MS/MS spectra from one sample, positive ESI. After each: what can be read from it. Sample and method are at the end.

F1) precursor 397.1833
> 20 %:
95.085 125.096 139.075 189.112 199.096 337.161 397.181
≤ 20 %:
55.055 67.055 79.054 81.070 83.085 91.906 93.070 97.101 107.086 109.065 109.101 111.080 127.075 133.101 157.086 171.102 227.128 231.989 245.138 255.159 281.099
Neutral losses: C2H4O2 to 337.161. Small ions: 171.102 C9H15O3+, 157.086 C8H13O3+, 127.075 C7H11O2+, 125.096 C8H13O+, 111.080 C7H11O+, 109.101 C8H13+, 107.086 C8H11+, 97.101 C7H13+, 95.085 C7H11+, 93.070 C7H9+, 83.085 C6H11+, 81.070 C6H9+, 79.054 C6H7+, 67.055 C5H7+, 55.055 C4H7+. Candidate ion formulas, none certain: C18H30NaO8+ (score 0.28, explains 100%). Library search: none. Observed at 4.6 min.

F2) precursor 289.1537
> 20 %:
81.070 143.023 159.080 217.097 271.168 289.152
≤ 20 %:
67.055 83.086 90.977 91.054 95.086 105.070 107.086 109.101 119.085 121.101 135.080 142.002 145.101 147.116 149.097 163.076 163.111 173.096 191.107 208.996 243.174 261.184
Tentative composition C16H21N2O3+. This spectrum alone may not be enough to confirm it. Confidence 0.63. Observed at 4.4 min.
Peaks:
  m/z 67.055 C5H7+
  m/z 81.070 C6H9+
  m/z 83.086 C6H11+
  m/z 91.054 C7H7+ (C9H14N2O3 lost)
  m/z 95.086 C7H11+ (C9H10N2O3 lost)
  m/z 105.070 C8H9+ (C8H12N2O3 lost)
  m/z 107.086 C8H11+ (C8H10N2O3 lost)
  m/z 109.101 C8H13+ (C8H8N2O3 lost)
  m/z 119.085 C9H11+ (C7H10N2O3 lost)
  m/z 121.101 C9H13+ (C7H8N2O3 lost)
  m/z 135.080 C9H11O+ (C7H10N2O2 lost)
  m/z 145.101 C11H13+ (C5H8N2O3 lost)
  m/z 147.116 C11H15+ (C5H6N2O3 lost)
  m/z 149.097 C10H13O+ (C6H8N2O2 lost)
  m/z 159.080 C11H11O+ (C5H10N2O2 lost)
  m/z 163.076 C10H11O2+ (C6H10N2O lost)
  m/z 163.111 C11H15O+ (C5H6N2O2 lost)
  m/z 173.096 C12H13O+ (C4H8N2O2 lost)
  m/z 191.107 C12H15O2+ (C4H6N2O lost)
  m/z 217.097 C12H13N2O2+ (C4H8O lost)
  m/z 289.152 C16H21N2O3+ (precursor)

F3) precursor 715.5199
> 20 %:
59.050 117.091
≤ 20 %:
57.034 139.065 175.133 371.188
[M+H]+ of C36H74O13, probably PPG (12), CC(O)COC(C)COC(C)COC(C)COC(C)COC(C)COC(C)COC(C)COC(C)COC(C)COC(C)COC(C)CO. Likely class: Organooxygen compounds. Confidence 0.87. Observed at 5.0 min.
Structure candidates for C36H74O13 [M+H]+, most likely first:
  PPG (12), CC(O)COC(C)COC(C)COC(C)COC(C)COC(C)COC(C)COC(C)COC(C)COC(C)COC(C)COC(C)CO: 87%
  none of these: 13%
Peaks:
  m/z 57.034 C3H5O+
  m/z 59.050 C3H7O+
  m/z 117.091 C6H13O2+
  m/z 175.133 C9H19O3+

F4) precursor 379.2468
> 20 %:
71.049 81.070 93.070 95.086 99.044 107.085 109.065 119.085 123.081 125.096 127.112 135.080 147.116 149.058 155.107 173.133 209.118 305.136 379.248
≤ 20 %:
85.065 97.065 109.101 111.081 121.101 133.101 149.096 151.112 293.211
C22H35O5+; most likely C22H34O5 as [M+H]+. No structure assigned. Confidence 0.74. Observed at 3.7 min.
Peaks:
  m/z 71.049 C4H7O+
  m/z 81.070 C6H9+
  m/z 85.065 C5H9O+
  m/z 93.070 C7H9+
  m/z 95.086 C7H11+
  m/z 97.065 C6H9O+
  m/z 99.044 C5H7O2+
  m/z 107.085 C8H11+
  m/z 109.065 C7H9O+
  m/z 109.101 C8H13+
  m/z 111.081 C7H11O+
  m/z 119.085 C9H11+
  m/z 121.101 C9H13+
  m/z 123.081 C8H11O+
  m/z 125.096 C8H13O+
  m/z 127.112 C8H15O+
  m/z 133.101 C10H13+
  m/z 135.080 C9H11O+
  m/z 147.116 C11H15+
  m/z 149.096 C10H13O+
  m/z 151.112 C10H15O+
  m/z 155.107 C9H15O2+
  m/z 173.133 C13H17+
  m/z 209.118 C12H17O3+ (C10H18O2 lost)
  m/z 293.211 C18H29O3+ (C4H6O2 lost)
  m/z 379.248 C22H35O5+ (precursor)

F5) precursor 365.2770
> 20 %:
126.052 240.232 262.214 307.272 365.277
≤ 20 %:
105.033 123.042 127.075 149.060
Likely Lauramidopropyl betaine, CCCCCCCCCCCC(=O)NCCC[N+](C)(C)CC(=O)[O-] or a close isomer (C19H38N2O3, [M+Na]+). Confidence 0.82. Observed at 4.3 min.
Structure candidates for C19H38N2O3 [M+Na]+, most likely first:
  Lauramidopropyl betaine, CCCCCCCCCCCC(=O)NCCC[N+](C)(C)CC(=O)[O-]: 82%
  none of these: 18%
Peaks:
  m/z 105.033 C7H5O+
  m/z 123.042 C5H8NaO2+
  m/z 126.052 C4H9NNaO2+
  m/z 127.075 C7H11O2+
  m/z 149.060 C9H9O2+
  m/z 240.232 C15H30NO+ (C4H8NNaO2 lost)
  m/z 262.214 C15H29NNaO+ (C4H9NO2 lost)
  m/z 307.272 C17H36N2NaO+ (C2H2O2 lost)
  m/z 365.277 C19H38N2NaO3+ (precursor)

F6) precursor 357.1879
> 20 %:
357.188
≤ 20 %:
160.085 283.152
Tentative composition C16H30NaO7+. This scan alone may not settle the call. Confidence 0.82. Observed at 2.2 min.
Peaks:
  m/z 283.152 C13H24NaO5+ (C3H6O2 lost)
  m/z 357.188 C16H30NaO7+ (precursor)

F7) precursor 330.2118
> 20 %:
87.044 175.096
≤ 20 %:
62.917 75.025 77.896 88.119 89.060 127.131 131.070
Small ions: 89.060 C4H9O2+, 87.044 C4H7O2+. Formula: undetermined. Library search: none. Observed at 1.9 min.

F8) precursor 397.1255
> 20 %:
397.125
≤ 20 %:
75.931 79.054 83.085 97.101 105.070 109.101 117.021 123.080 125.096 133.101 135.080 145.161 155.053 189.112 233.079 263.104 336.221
Tentative composition C20H22NaO7+. Confidence 0.79. Observed at 4.5 min.
Peaks:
  m/z 79.054 C6H7+
  m/z 83.085 C6H11+
  m/z 97.101 C7H13+
  m/z 105.070 C8H9+
  m/z 109.101 C8H13+
  m/z 123.080 C8H11O+
  m/z 125.096 C8H13O+
  m/z 133.101 C10H13+
  m/z 135.080 C9H11O+
  m/z 189.112 C9H17O4+
  m/z 233.079 C11H14NaO4+ (C9H8O3 lost)
  m/z 263.104 C16H16NaO2+ (C4H6O5 lost)
  m/z 397.125 C20H22NaO7+ (precursor)

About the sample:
Source: Homo sapiens
Instrument: Q Exactive
This injection: method: C18 reverse phase, positive ESI, Q Exactive; material: nasal cavity swab; time: day 17; clinical group: Staphylococcus aureus device infection; extract: ethanol-water (1:1); treatment: bacteriophage therapy with antibiotics
Study: Bacteriophage
Tags: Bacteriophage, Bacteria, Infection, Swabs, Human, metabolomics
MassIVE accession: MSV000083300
